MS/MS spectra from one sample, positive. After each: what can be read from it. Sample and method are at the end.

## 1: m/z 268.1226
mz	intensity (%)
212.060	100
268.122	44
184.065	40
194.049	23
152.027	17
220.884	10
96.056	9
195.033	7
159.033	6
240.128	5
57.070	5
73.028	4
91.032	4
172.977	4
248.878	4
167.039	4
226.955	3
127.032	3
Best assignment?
Ion C11H18N5OS+, likely [M+H]+ of C11H17N5OS; structure open. Observed at 533 s.
Peak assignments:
- 57.070 = C4H9+
- 96.056 = C4H6N3+
- 152.027 = C6H6N3S+
- 159.033 = C4H7N4OS+
- 184.065 = C6H10N5S+
- 194.049 = C7H8N5S+
- 195.033 = C7H7N4OS+
- 212.060 = C7H10N5OS+
- 240.128 = C10H18N5S+
- 268.122 = precursor

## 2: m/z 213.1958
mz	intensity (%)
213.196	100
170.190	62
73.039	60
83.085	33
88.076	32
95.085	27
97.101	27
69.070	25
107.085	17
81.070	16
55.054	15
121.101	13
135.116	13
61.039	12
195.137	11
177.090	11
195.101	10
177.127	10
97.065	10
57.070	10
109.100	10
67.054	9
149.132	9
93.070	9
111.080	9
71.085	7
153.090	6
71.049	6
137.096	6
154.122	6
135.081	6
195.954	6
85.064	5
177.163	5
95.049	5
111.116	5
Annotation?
Ion C12H25N2O+, likely [M+H]+ of C12H24N2O; structure open. Observed at 475 s.
Possible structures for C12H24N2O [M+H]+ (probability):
- C=CCCCCCCCCCNC(N)=O (in silico), p=0.20
- something else, p=0.80
Peak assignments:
- 55.054 = C4H7+
- 57.070 = C4H9+
- 67.054 = C5H7+
- 69.070 = C5H9+
- 71.049 = C4H7O+
- 71.085 = C5H11+
- 73.039 = C2H5N2O+
- 81.070 = C6H9+
- 83.085 = C6H11+
- 85.064 = C5H9O+
- 88.076 = C4H10NO+
- 93.070 = C7H9+
- 95.049 = C6H7O+
- 95.085 = C7H11+
- 97.065 = C6H9O+
- 97.101 = C7H13+
- 107.085 = C8H11+
- 109.100 = C8H13+
- 111.080 = C7H11O+
- 111.116 = C8H15+
- 121.101 = C9H13+
- 135.116 = C10H15+
- 149.132 = C11H17+
- 154.122 = C9H16NO+
- 170.190 = C11H24N+
- 213.196 = precursor

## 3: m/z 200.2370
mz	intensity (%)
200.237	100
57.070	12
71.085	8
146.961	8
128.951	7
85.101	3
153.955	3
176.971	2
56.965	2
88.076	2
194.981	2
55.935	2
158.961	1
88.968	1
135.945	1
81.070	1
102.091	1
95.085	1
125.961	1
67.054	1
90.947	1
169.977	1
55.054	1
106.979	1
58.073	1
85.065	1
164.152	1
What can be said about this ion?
Ion formula C13H30N+; adduct and structure open. Observed at 540 s.

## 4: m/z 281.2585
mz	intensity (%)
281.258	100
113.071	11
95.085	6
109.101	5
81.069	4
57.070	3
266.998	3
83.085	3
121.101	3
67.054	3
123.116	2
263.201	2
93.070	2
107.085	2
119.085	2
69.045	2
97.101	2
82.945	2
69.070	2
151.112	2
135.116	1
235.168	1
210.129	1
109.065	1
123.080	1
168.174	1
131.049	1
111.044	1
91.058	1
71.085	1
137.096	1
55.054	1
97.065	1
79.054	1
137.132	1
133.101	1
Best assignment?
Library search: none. Formula candidates: C17H33N2O+ 0.49. Observed at 552 s.

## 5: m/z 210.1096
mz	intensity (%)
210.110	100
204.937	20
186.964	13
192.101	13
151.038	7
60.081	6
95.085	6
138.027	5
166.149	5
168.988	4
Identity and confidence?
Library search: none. No formula scored well. Observed at 476 s.

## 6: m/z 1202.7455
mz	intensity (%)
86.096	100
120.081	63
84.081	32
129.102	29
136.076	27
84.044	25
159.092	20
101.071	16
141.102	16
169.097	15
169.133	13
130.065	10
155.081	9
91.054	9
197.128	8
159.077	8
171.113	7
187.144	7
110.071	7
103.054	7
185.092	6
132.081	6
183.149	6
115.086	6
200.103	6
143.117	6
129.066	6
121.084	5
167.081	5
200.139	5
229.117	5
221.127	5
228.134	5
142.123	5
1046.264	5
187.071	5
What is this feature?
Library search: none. No formula scored well. Observed at 470 s.

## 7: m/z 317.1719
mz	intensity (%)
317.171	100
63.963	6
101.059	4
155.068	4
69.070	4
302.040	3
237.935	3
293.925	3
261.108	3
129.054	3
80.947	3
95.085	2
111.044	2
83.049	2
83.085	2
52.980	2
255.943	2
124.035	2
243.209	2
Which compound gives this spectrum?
Ion C17H26NaO4+, likely [M+Na]+ of C17H26O4; structure open. Observed at 555 s.
Possible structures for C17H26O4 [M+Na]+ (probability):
- Embelin, CCCCCCCCCCCC1=C(O)C(=O)C=C(O)C1=O, p=0.30
- 5-ethoxy-2-hydroxy-3-nonylcyclohexa-2,5-diene-1,4-dione, CCCCCCCCCC1=C(O)C(=O)C=C(OCC)C1=O, p=0.04
- something else, p=0.66
Peak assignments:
- 69.070 = C5H9+
- 83.049 = C5H7O+
- 83.085 = C6H11+
- 95.085 = C7H11+
- 101.059 = C5H9O2+
- 111.044 = C6H7O2+
- 129.054 = C6H9O3+
- 155.068 = C6H12NaO3+
- 261.108 = C13H18NaO4+
- 317.171 = precursor

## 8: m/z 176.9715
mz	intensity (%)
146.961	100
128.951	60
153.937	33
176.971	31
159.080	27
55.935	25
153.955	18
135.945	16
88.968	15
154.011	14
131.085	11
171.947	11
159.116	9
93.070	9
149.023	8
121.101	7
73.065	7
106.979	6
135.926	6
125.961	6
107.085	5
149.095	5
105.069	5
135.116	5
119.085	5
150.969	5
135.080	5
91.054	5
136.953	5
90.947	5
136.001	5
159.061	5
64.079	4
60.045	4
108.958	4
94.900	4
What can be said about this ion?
Reads as inorganic or metal-containing ion. Observed at 517 s.

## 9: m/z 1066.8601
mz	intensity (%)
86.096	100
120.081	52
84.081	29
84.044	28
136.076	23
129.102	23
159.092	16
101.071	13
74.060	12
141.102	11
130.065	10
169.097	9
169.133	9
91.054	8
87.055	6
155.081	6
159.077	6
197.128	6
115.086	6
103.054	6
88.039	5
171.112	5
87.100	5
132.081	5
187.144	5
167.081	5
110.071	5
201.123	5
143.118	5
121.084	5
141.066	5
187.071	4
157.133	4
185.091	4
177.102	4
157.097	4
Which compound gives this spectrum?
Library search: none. No formula scored well. Observed at 467 s.

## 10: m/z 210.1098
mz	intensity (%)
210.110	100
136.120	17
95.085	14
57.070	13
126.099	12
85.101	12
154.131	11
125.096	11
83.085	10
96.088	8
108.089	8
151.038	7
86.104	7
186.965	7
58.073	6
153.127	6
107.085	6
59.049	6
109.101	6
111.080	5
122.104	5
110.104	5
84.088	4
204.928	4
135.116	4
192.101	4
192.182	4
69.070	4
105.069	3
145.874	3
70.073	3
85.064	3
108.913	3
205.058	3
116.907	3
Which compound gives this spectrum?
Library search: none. No formula scored well. Observed at 559 s.

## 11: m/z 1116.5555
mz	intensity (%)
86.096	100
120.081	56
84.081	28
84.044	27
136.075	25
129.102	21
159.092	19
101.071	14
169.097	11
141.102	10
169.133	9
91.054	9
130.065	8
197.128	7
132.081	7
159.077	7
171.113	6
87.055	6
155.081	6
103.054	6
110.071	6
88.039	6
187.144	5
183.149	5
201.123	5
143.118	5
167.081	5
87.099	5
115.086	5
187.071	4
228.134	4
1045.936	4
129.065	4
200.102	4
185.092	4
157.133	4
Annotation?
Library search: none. No formula scored well. Observed at 469 s.

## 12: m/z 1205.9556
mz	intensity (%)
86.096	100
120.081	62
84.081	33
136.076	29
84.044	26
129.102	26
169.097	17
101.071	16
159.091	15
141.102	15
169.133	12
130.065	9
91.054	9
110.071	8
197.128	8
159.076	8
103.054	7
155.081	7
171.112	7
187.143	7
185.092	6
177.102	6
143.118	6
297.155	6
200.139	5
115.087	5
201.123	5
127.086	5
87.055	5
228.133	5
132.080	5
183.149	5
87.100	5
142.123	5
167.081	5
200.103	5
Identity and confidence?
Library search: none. No formula scored well. Observed at 470 s.

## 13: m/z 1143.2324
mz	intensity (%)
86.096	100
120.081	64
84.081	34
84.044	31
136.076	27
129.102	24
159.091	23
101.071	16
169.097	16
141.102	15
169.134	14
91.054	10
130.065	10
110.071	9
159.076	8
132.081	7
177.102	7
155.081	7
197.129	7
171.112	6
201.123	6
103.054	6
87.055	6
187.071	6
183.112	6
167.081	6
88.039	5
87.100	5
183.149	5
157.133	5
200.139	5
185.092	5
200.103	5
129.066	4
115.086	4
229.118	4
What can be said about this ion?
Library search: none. No formula scored well. Observed at 470 s.

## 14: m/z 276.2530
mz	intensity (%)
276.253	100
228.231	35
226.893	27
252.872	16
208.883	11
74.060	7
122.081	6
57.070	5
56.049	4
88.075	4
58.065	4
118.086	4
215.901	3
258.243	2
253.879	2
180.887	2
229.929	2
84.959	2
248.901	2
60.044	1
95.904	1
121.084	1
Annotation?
Best ion formula, uncertain: C15H34NO3+. Observed at 486 s.
Possible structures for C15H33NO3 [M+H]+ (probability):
- CCCCCCCCCCC[N+]([O-])(CCO)CCO (in silico), p=0.16
- something else, p=0.84
Peak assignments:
- 56.049 = C3H6N+
- 57.070 = C4H9+
- 58.065 = C3H8N+
- 74.060 = C3H8NO+
- 88.075 = C4H10NO+
- 118.086 = C5H12NO2+
- 122.081 = C4H12NO3+
- 228.231 = C14H30NO+
- 258.243 = C15H32NO2+
- 276.253 = precursor

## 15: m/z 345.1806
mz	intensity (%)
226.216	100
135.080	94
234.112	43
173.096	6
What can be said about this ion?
Best ion formula, uncertain: C19H25N2O4+. Observed at 493 s.
Peak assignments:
- 135.080 = C9H11O+
- 173.096 = C12H13O+
- 234.112 = C13H16NO3+

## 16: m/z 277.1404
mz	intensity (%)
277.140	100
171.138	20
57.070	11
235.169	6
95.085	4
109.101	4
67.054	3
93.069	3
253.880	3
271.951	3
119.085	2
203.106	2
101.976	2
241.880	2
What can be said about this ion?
Best ion formula, uncertain: C14H22NaO4+. This ion alone may not settle the call. Observed at 517 s.
Peak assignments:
- 57.070 = C4H9+
- 67.054 = C5H7+
- 93.069 = C7H9+
- 95.085 = C7H11+
- 109.101 = C8H13+
- 119.085 = C9H11+
- 171.138 = C10H19O2+
- 203.106 = C13H15O2+
- 277.140 = precursor

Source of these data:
Method: laboratory 16
Run type: blank
Data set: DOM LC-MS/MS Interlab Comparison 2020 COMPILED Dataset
Tags: Dissolved Organic Matter, interlab comparison
Accession: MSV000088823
